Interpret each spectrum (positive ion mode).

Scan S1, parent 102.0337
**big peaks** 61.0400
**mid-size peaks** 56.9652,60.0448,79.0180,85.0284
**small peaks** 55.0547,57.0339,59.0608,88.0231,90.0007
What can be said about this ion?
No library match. Formula: undetermined. Elutes at 744 s.

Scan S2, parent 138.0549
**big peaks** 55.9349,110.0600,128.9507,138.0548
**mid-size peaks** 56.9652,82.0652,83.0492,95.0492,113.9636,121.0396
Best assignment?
Best ion formula, uncertain: C7H8NO2+. Much of the strong signal is not assigned to this ion. Elutes at 748 s.

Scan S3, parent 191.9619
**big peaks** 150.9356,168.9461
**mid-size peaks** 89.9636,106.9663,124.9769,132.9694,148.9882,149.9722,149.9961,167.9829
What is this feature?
Reads as inorganic or metal-containing ion. Estimated probability 0.80. Elutes at 744 s.

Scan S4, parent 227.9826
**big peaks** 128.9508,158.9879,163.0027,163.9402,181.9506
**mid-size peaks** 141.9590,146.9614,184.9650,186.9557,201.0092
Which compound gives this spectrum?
Reads as inorganic or metal-containing ion. Estimated probability 0.80. Elutes at 742 s.

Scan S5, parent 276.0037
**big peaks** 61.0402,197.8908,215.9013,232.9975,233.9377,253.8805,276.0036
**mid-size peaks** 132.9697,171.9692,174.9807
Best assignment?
Reads as inorganic or metal-containing ion. Estimated probability 0.80. Elutes at 747 s.

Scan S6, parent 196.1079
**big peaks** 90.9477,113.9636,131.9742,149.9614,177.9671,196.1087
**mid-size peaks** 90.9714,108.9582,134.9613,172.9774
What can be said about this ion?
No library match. Formula: undetermined. Elutes at 746 s.

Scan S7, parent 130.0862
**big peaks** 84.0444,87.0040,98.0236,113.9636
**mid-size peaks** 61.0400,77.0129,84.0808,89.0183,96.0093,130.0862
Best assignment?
Ion C6H12NO2+, likely [M+H]+ of C6H11NO2; structure open. Much of the strong signal is not assigned to this ion. Elutes at 745 s.

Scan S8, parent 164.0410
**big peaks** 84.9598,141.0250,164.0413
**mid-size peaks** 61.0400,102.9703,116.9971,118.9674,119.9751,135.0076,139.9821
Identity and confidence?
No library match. Formula: undetermined. Elutes at 740 s.

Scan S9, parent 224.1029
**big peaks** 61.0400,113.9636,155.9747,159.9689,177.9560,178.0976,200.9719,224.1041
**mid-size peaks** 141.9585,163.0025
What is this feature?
Best ion formula, uncertain: C10H14N3O3+. This spectrum alone may not be enough to confirm it. Much of the strong signal is not assigned to this ion. Elutes at 748 s.

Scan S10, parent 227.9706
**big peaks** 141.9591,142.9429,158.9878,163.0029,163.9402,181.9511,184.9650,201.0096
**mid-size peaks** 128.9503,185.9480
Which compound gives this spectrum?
Reads as metal adduct ion. Estimated probability 0.51. Elutes at 746 s.

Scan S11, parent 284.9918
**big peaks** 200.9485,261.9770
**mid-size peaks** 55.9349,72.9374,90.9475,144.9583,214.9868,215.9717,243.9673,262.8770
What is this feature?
Reads as inorganic or metal-containing ion. Estimated probability 0.80. Elutes at 742 s.

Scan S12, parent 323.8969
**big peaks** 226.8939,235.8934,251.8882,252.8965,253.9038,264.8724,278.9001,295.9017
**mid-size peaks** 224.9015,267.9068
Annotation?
Reads as inorganic or metal-containing ion. Estimated probability 0.80. Elutes at 741 s.

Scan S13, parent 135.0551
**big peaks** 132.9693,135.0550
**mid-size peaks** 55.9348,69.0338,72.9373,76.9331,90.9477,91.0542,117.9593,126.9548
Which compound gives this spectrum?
Best ion formula, uncertain: C7H7N2O+. This spectrum alone may not be enough to confirm it. Elutes at 738 s.

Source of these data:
Sample origin: Homo sapiens
Instrument: Q Exactive
Material: urine
Method: C18 RP-UHPLC, positive mode, Q Exactive
Study: IIN - Seed Urine Data
